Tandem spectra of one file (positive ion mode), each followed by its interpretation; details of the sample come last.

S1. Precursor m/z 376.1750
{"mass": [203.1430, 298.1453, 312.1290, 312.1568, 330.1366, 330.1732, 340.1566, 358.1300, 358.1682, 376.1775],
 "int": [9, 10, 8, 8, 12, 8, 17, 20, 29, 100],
 "ann": ["C14H19O+", "", "", "C16H24O6+•", "", "", "", "", "", "precursor"]}
Result: Tentative composition C20H26NO6+. Confidence 0.84. Eluted at 4.3 min.

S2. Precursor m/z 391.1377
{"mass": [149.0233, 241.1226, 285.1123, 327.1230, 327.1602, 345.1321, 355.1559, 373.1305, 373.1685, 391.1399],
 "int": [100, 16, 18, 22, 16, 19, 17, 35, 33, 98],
 "ann": ["C8H5O3+", "C16H17O2+", "C17H17O4+", "C19H19O5+ (CH2O2 + H2O lost)", "", "", "", "", "", "precursor"]}
Result: The ion is C20H23O8+. A better scan would help confirm this. Confidence 0.90. Eluted at 4.3 min.

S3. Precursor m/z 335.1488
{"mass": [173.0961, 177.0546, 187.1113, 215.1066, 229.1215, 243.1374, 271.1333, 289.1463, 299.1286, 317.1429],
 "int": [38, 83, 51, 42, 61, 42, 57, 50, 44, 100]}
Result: Losses from the precursor: 2 H2O to 299.1286, CH2O2 + H2O to 271.1333, C6H10O5 to 173.0961. Eluted at 4.3 min.

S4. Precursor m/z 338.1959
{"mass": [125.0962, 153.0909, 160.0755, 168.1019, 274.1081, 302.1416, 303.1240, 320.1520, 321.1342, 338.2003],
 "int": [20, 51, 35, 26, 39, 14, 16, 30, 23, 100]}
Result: Low-mass fragments fit 160.0755 C10H10NO+, 125.0962 C8H13O+. Eluted at 4.3 min.

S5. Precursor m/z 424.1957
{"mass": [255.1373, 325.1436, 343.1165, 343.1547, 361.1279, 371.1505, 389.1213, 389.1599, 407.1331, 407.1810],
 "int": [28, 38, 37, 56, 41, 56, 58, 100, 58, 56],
 "ann": ["", "C20H21O4+ (CH9NO4 lost)", "", "C20H23O5+ (CH7NO3 lost)", "C19H21O7+ (C2H9NO lost)", "C21H23O6+ (2 H2O + NH3 lost)", "", "C21H25O7+ (H2O + NH3 lost)", "", ""]}
Result: C21H30NO8+; most likely C21H26O8 as [M+NH4]+. No structure assigned. Confidence 0.88. Eluted at 4.3 min.

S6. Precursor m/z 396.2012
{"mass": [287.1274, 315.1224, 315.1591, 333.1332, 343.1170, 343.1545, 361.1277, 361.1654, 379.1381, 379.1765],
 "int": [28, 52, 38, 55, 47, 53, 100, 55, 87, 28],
 "ann": ["C17H19O4+", "C18H19O5+ (C2H11NO2 lost)", "C19H23O4+ (CH7NO3 lost)", "C18H21O6+ (C2H9NO lost)", "", "C20H23O5+ (2 H2O + NH3 lost)", "", "C20H25O6+ (H2O + NH3 lost)", "", "C20H27O7+ (NH3 lost)"]}
Result: C20H30NO7+; most likely C20H26O7 as [M+NH4]+. No structure assigned. Confidence 0.96. Eluted at 4.4 min.

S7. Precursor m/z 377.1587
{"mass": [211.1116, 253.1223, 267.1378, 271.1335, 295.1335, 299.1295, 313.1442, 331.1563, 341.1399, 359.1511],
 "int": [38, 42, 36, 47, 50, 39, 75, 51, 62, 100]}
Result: Losses from the precursor: CH2O2 + H2O to 313.1442. Eluted at 4.4 min.

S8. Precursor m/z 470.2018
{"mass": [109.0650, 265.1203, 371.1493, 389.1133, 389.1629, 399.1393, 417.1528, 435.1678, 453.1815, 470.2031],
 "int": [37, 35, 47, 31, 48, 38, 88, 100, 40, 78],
 "ann": ["C7H9O+", "", "C21H23O6+ (CH9NO4 lost)", "", "", "", "", "", "", "precursor"]}
Result: The ion is C22H32NO10+. Confidence 0.97. Eluted at 4.4 min.

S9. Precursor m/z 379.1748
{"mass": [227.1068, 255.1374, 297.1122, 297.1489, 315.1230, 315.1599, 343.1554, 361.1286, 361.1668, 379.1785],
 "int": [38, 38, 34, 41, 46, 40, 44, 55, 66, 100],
 "ann": ["C15H15O2+", "C17H19O2+", "C18H17O4+ (C2H10O3 lost)", "C19H21O3+ (CH6O4 lost)", "C18H19O5+ (C2H8O2 lost)", "C19H23O4+ (CH2O2 + H2O lost)", "C20H23O5+ (2 H2O lost)", "", "", "precursor"]}
Result: C20H27O7+; most likely C20H26O7 as [M+H]+. No structure assigned. Confidence 0.90. Eluted at 4.4 min.

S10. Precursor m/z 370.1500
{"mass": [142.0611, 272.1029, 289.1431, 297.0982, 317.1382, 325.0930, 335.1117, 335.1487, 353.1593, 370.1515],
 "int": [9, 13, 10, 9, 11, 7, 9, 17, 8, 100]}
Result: Reads as calcium adduct ion (CaC12H27N4O5Na+). Confidence 0.60. Eluted at 4.5 min.

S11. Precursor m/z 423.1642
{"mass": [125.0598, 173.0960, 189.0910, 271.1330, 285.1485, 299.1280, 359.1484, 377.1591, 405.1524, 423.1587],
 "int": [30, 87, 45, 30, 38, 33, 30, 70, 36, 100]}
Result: Losses from the precursor: CH2O2 to 377.1591, CH2O2 + H2O to 359.1484. Low-mass fragments fit 173.0960 C12H13O+, 125.0598 C7H9O2+. Eluted at 4.6 min.

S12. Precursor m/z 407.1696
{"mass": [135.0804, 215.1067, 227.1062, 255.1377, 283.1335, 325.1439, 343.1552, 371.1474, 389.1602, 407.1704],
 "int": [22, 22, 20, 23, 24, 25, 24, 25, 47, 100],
 "ann": ["C9H11O+", "C14H15O2+", "C15H15O2+", "C17H19O2+", "C18H19O3+", "C20H21O4+ (CH6O4 lost)", "C20H23O5+ (CH2O2 + H2O lost)", "", "C21H25O7+ (H2O lost)", "precursor"]}
Result: C21H27O8+; most likely C21H26O8 as [M+H]+. No structure assigned. Confidence 0.86. Eluted at 4.6 min.

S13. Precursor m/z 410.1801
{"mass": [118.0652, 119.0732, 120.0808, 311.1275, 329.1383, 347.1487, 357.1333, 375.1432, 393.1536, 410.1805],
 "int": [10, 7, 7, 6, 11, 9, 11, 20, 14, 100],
 "ann": ["", "", "", "C19H19O4+ (CH9NO4 lost)", "C19H21O5+ (CH7NO3 lost)", "C19H23O6+ (CH5NO2 lost)", "C20H21O6+ (2 H2O + NH3 lost)", "", "", "precursor"]}
Result: The ion is C20H28NO8+. Confidence 1.00. Eluted at 4.6 min.

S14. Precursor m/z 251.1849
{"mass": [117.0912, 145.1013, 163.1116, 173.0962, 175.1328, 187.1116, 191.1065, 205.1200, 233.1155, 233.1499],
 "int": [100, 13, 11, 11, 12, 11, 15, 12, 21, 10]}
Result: Tentative formulas, best first: C12H27O5+ (score 0.58, explains 48%). The first would be C12H26O5 as [M+H]+. If C12H27O5+: main product ions: 175.1328 C9H19O3+, 163.1116 C11H15O+, 117.0912 C6H13O2+. Eluted at 4.6 min.

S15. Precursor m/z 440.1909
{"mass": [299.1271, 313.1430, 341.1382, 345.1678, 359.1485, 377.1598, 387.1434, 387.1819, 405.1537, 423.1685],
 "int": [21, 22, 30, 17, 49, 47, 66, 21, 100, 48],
 "ann": ["", "C19H21O4+", "C20H21O5+ (CH9NO4 lost)", "", "C20H23O6+ (CH7NO3 lost)", "C20H25O7+ (CH5NO2 lost)", "C21H23O7+ (2 H2O + NH3 lost)", "", "", ""]}
Result: C21H30NO9+; most likely C21H26O9 as [M+NH4]+. No structure assigned. Confidence 0.96. Eluted at 4.8 min.

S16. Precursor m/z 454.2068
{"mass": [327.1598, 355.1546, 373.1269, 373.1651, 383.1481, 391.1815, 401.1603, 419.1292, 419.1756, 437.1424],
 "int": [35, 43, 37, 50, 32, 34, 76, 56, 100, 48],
 "ann": ["C20H23O4+", "C21H23O5+ (CH9NO4 lost)", "", "C21H25O6+ (CH7NO3 lost)", "", "", "C22H25O7+ (2 H2O + NH3 lost)", "", "", ""]}
Result: C22H32NO9+; most likely C22H28O9 as [M+NH4]+. No structure assigned. Class: Prenol lipids. Confidence 0.91. Eluted at 4.8 min.

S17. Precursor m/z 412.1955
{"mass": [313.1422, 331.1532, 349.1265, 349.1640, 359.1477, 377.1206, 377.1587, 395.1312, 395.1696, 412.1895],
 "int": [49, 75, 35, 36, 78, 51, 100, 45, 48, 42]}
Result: C20H30NO8+; most likely C20H26O8 as [M+NH4]+. No structure assigned. Eluted at 4.8 min.

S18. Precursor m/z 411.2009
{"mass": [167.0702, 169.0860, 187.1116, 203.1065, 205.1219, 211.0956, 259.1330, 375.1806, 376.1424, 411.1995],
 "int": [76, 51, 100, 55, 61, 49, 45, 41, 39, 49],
 "ann": ["C9H11O3+", "C9H13O3+", "C13H15O+", "C13H15O2+", "C13H17O2+", "", "C16H19O3+", "C21H27O6+ (2 H2O lost)", "", "precursor"]}
Result: Tentative composition C21H31O8+. Confidence 0.80. Eluted at 4.8 min.

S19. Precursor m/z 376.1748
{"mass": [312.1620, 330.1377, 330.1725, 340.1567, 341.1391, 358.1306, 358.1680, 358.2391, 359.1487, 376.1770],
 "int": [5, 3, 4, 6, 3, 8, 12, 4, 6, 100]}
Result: Tentative composition C20H26NO6+. Another ion of the same compound would help confirm this. Eluted at 4.8 min.

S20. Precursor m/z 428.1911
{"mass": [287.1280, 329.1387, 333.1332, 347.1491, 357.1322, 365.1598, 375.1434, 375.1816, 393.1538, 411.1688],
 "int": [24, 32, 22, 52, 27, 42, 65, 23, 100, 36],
 "ann": ["C17H19O4+", "C19H21O5+ (CH9NO4 lost)", "C18H21O6+ (C2H9NO3 lost)", "C19H23O6+ (CH7NO3 lost)", "", "C19H25O7+ (CH5NO2 lost)", "C20H23O7+ (2 H2O + NH3 lost)", "", "", ""]}
Result: C20H30NO9+; most likely C20H26O9 as [M+NH4]+. No structure assigned. Confidence 0.93. Eluted at 4.8 min.

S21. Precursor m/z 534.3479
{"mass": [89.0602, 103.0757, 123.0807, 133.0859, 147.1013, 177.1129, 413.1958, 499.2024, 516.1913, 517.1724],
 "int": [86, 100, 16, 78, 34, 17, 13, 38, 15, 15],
 "ann": ["C4H9O2+", "C5H11O2+", "C8H11O+", "C6H13O3+", "C7H15O3+", "C8H17O4+", "", "", "", ""]}
Result: C23H52NO12+; most likely C23H48O12 as [M+NH4]+. No structure assigned. Class: Organooxygen compounds. Confidence 0.75. Eluted at 4.8 min.
Ranked candidates for C23H48O12 [M+NH4]+: COCCOCCOCCOCCOCCOCCOCCOCCOCCOCCOCCO, p=0.38 | OCCOCCCOCCOCCOCCOCCOCCOCCOCCOCCOCCO (in silico), p=0.04 | not listed, p=0.58

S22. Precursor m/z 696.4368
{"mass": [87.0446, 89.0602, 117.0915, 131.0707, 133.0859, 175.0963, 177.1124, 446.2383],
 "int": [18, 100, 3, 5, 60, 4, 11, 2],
 "ann": ["C4H7O2+", "C4H9O2+ from *CCOCCO", "", "C6H11O3+", "C6H13O3+ from *CCOCCOCCO", "", "C8H17O4+ from *CCOCCOCCOCCO", ""]}
Result: Likely HO-PEG15-OH, OCCOCCOCCOCCOCCOCCOCCOCCOCCOCCOCCOCCOCCOCCOCCO (C30H62O16, [M+NH4]+). Class: Organooxygen compounds. Confidence 0.89. Eluted at 4.9 min.
Ranked candidates for C30H62O16 [M+NH4]+: HO-PEG15-OH, OCCOCCOCCOCCOCCOCCOCCOCCOCCOCCOCCOCCOCCOCCOCCO, p=0.89 | not listed, p=0.11

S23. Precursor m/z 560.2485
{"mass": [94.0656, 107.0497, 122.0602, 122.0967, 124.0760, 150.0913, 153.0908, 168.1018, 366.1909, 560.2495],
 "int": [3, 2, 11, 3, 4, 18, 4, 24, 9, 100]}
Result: Tentative formulas, best first: C29H38NO10+ (score 0.88, explains 97%). If C29H38NO10+: fragments: 366.1909 C19H28NO6+, 168.1018 C9H14NO2+, 153.0908 C9H13O2+, 150.0913 C9H12NO+, 124.0760 C7H10NO+, 122.0967 C8H12N+, 122.0602 C7H8NO+, 107.0497 C7H7O+, 94.0656 C6H8N+. Eluted at 4.9 min.

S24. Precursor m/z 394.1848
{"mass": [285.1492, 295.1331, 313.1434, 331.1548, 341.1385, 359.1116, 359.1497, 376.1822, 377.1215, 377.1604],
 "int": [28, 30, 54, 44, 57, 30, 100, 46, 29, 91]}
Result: Losses from the precursor: NH3 to 377.1604, H2O + NH3 to 359.1497. Tentative formulas, best first: C20H28NO7+ (score 0.56, explains 77%). The first would be C20H24O7 as [M+NH4]+. If C20H28NO7+: fragments: 377.1604 C20H25O7+, 359.1497 C20H23O6+, 341.1385 C20H21O5+, 331.1548 C19H23O5+, 313.1434 C19H21O4+, 295.1331 C19H19O3+, 285.1492 C18H21O3+. Eluted at 4.9 min.

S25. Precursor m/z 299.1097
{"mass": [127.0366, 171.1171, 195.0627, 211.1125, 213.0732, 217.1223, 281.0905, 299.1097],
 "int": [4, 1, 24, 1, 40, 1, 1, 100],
 "ann": ["C4H8NaO3+", "", "C8H12NaO4+", "", "C8H14NaO5+ (C4H6O2 lost)", "", "", "precursor"]}
Result: Tentatively 3R-[3R-(3R-Hydroxybutyryloxy)-butyryloxy)buteric acid, CC(O)CC(=O)OC(C)CC(=O)OC(C)CC(=O)O (C12H20O7, [M+Na]+). Confidence 0.70. Eluted at 4.9 min.
Ranked candidates for C12H20O7 [M+Na]+: 3R-[3R-(3R-Hydroxybutyryloxy)-butyryloxy)buteric acid, CC(O)CC(=O)OC(C)CC(=O)OC(C)CC(=O)O, p=0.70 | not listed, p=0.30

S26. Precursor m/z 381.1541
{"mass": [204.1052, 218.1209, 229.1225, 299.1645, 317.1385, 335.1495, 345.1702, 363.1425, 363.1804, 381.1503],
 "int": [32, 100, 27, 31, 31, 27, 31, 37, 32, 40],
 "ann": ["", "", "C15H17O2+", "", "C18H21O5+ (CH2O2 + H2O lost)", "C18H23O6+ (CH2O2 lost)", "", "", "", ""]}
Result: Tentative composition C19H25O8+. Confidence 0.83. Eluted at 5.0 min.

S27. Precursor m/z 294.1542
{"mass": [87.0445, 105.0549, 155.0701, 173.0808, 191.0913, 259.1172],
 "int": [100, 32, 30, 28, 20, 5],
 "ann": ["C4H7O2+", "C4H9O3+", "C8H11O3+", "C8H13O4+", "C8H15O5+", "C12H19O6+ (H2O + NH3 lost)"]}
Result: Tentatively 3R-[3R-(3R-Hydroxybutyryloxy)-butyryloxy)buteric acid, CC(O)CC(=O)OC(C)CC(=O)OC(C)CC(=O)O (C12H20O7, [M+NH4]+). Class: Carboxylic acids and derivatives. Confidence 0.70. Eluted at 5.0 min.
Ranked candidates for C12H20O7 [M+NH4]+: 3R-[3R-(3R-Hydroxybutyryloxy)-butyryloxy)buteric acid, CC(O)CC(=O)OC(C)CC(=O)OC(C)CC(=O)O, p=0.70 | not listed, p=0.30

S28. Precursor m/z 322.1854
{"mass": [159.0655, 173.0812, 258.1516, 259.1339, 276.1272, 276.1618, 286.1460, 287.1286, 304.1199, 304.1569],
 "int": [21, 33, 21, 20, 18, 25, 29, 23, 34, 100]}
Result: Low-mass fragments fit 173.0812 C8H13O4+, 159.0655 C7H11O4+. Eluted at 5.0 min.

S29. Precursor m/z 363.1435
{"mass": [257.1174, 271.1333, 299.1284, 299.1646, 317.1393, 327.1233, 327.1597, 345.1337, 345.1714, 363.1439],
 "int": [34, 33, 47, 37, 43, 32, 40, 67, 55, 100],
 "ann": ["C16H17O3+", "C17H19O3+ (C2H4O4 lost)", "C18H19O4+ (CH2O2 + H2O lost)", "", "C18H21O5+ (CH2O2 lost)", "C19H19O5+ (2 H2O lost)", "", "C19H21O6+ (H2O lost)", "", "precursor"]}
Result: C19H23O7+; most likely C19H22O7 as [M+H]+. No structure assigned. Confidence 0.87. Eluted at 5.1 min.

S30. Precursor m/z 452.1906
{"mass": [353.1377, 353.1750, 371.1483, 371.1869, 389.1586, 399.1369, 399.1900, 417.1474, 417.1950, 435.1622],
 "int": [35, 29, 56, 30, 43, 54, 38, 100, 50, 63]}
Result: Tentative composition C22H30NO9+. Eluted at 5.1 min.

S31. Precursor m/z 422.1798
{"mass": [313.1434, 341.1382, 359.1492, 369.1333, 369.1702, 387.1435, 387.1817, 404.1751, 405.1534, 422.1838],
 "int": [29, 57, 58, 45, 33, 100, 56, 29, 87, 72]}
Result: Losses from the precursor: NH3 to 405.1534, H2O + NH3 to 387.1435. Eluted at 5.1 min.

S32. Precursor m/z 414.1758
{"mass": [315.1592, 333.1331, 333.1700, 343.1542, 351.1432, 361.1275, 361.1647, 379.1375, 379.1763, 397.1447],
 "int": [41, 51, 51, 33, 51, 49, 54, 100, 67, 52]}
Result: C19H28NO9+; most likely C19H24O9 as [M+NH4]+. No structure assigned. Eluted at 5.1 min.

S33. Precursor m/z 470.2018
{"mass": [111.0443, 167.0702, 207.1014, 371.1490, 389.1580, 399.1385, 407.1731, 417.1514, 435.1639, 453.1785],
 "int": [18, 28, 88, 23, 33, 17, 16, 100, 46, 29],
 "ann": ["C6H7O2+", "C9H11O3+", "C12H15O3+", "C21H23O6+ (CH9NO4 lost)", "", "", "", "", "", ""]}
Result: C22H32NO10+; most likely C22H28O10 as [M+NH4]+. No structure assigned. Confidence 0.98. Eluted at 5.2 min.

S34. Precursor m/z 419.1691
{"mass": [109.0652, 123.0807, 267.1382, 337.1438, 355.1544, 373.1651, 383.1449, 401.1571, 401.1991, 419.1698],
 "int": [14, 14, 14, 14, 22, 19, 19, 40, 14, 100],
 "ann": ["C7H9O+", "C8H11O+", "C18H19O2+", "C21H21O4+ (CH6O4 lost)", "C21H23O5+ (CH2O2 + H2O lost)", "C21H25O6+ (CH2O2 lost)", "", "", "", "precursor"]}
Result: The ion is C22H27O8+. Confidence 0.93. Eluted at 5.2 min.

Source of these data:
Source given for the study: environmental samples
Mass spectrometer: Q Exactive
Preparation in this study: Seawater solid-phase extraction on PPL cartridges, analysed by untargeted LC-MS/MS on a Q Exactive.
Sample metadata: extract: PPL solid-phase extraction; material: coastal sea water DOM
Dataset: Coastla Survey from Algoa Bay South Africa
